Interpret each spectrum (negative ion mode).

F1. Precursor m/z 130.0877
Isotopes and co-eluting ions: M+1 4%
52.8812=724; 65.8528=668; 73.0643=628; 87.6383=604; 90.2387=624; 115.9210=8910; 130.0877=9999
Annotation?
The ion is C6H12NO2-. A better scan would help confirm this. Retention 124 s. Energy setting: 40.

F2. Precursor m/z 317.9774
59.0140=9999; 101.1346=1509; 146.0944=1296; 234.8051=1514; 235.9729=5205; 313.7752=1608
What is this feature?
Likely salt cluster ion: C6H11NO8PNaK-. A better scan would help confirm this. (p = 0.82). Retention 126 s. Energy setting: 40.

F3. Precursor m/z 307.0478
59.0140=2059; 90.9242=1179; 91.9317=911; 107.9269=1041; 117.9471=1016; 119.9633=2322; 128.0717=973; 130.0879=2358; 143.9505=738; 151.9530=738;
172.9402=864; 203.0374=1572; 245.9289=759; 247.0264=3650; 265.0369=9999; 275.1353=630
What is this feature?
Tentative composition C14H11O8-. (p = 0.65). Retention 136 s. Energy setting: 40.
Peak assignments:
  265.0369: C12H9O7- (C2H2O lost)
  247.0264: C12H7O6- (C2H4O2 lost)
  59.0140: C2H3O2-

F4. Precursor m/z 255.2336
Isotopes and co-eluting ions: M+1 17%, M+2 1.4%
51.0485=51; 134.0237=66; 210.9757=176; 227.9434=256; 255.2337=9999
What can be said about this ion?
Tentative composition C16H31O2-. A better scan would help confirm this. Retention 122 s. Energy setting: 40.

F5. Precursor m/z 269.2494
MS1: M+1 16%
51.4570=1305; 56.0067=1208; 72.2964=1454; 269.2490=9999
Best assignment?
Tentative composition C17H33O2-. A better scan would help confirm this. Retention 127 s. Energy setting: 40.

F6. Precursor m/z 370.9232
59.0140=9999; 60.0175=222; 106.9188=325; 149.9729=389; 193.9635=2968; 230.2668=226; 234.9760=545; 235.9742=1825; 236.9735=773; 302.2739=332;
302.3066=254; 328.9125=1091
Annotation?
Reads as inorganic or metal-containing ion. (p = 0.80). Retention 121 s. Energy setting: 40.

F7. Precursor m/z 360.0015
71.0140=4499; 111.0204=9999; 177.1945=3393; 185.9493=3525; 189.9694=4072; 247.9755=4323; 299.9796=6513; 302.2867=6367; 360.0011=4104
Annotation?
Reads as inorganic or metal-containing ion. (p = 0.80). Retention 133 s. Energy setting: 40.

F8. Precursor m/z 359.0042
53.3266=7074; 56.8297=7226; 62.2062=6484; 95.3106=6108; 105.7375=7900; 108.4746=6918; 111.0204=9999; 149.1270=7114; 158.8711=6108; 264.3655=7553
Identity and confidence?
Reads as inorganic or metal-containing ion. A better scan would help confirm this. (p = 0.78). Retention 122 s. Energy setting: 40.

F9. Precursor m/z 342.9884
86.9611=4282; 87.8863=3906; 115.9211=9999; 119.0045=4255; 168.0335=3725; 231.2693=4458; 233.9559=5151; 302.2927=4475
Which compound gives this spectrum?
Reads as inorganic or metal-containing ion. A better scan would help confirm this. (p = 0.78). Retention 123 s. Energy setting: 40.

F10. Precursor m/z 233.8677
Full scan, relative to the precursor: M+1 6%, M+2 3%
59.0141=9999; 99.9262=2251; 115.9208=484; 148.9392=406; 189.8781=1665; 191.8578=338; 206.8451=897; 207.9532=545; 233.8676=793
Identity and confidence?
Reads as inorganic or metal-containing ion. (p = 0.80). Retention 132 s. Energy setting: 40.

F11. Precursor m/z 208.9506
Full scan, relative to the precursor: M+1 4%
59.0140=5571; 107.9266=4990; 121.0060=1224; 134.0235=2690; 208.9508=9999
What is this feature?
Reads as inorganic or metal-containing ion. A better scan would help confirm this. (p = 0.78). Retention 122 s. Energy setting: 40.

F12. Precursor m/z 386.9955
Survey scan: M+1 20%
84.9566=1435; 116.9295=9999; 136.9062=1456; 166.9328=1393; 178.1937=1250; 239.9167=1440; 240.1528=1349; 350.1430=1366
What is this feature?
Reads as inorganic or metal-containing ion. (p = 0.65). Retention 123 s. Energy setting: 40.

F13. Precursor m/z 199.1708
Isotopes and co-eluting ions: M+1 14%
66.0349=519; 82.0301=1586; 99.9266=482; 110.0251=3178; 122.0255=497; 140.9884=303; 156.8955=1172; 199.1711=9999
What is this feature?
The ion is C12H23O2-. Retention 124 s. Energy setting: 40.

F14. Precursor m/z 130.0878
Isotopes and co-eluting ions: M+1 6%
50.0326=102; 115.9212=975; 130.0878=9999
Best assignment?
The ion is C6H12NO2-. A better scan would help confirm this. Retention 135 s. Energy setting: 40.

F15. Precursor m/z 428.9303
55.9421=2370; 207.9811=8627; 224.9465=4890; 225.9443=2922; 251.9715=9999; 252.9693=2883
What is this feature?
Reads as inorganic or metal-containing ion. (p = 0.80). Retention 123 s. Energy setting: 40.

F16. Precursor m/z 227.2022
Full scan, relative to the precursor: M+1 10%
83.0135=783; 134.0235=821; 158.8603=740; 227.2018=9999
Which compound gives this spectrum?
Tentative composition C14H27O2-. Retention 123 s. Energy setting: 40.

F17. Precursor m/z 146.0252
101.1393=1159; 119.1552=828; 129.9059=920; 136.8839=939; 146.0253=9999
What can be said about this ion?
Likely formula C8H5NO2 ([M-H]-, ion C8H4NO2-). Retention 129 s. Energy setting: 40.

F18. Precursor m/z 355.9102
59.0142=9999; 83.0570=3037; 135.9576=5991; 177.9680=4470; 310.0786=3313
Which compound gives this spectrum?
Reads as inorganic or metal-containing ion. A better scan would help confirm this. (p = 0.78). Retention 133 s. Energy setting: 40.

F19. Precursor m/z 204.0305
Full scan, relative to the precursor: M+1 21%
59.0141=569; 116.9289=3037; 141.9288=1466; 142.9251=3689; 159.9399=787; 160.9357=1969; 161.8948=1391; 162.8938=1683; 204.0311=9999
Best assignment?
Reads as inorganic or metal-containing ion. (p = 0.80). Retention 127 s. Energy setting: 40.

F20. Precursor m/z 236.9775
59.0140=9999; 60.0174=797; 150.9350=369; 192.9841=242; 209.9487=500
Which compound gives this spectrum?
Ranked ion formulas (unconfirmed): C7H10BrO4- (48% of fragment height). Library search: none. The spectrum may be mixed. Retention 128 s. Energy setting: 40.

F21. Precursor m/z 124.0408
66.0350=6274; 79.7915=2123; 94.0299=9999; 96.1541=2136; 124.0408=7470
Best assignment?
Likely formula C6H7NO2 ([M-H]-, ion C6H6NO2-). Likely class: Organooxygen compounds. (p = 0.99). Retention 129 s. Energy setting: 40.
Ranked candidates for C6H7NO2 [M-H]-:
  5-(hydroxymethyl)-1H-pyrrole-2-carbaldehyde, O=Cc1ccc(CO)[nH]1 33%
  4-(hydroxymethyl)-1H-pyrrole-2-carbaldehyde, O=Cc1cc(CO)c[nH]1 11%
  3-(hydroxymethyl)-1H-pyrrole-2-carbaldehyde, O=Cc1[nH]ccc1CO 3%
  none of these 53%
Peak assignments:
  124.0408: C6H6NO2- (precursor)
  94.0299: C5H4NO- (CH2O lost)
  66.0350: C4H4N- (C2H2O2 lost)

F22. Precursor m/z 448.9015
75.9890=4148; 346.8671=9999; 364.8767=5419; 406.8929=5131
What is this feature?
Reads as inorganic or metal-containing ion. (p = 0.65). Retention 128 s. Energy setting: 40.

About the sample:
Species: Mus musculus
Instrument: Thermo Q Exactive HF hybrid Orbitrap
Strain: C57 (wild-type control for Shank3b)
Genotype: wild type
Material: anterior cingulate cortex
Run details: treatment: WT; chromatography: Reversed phase; Thermo Hypersil GOLD aQ (100 x 2.1mm,1.9um); sample source: Anterior Cingulate Cortex
Project: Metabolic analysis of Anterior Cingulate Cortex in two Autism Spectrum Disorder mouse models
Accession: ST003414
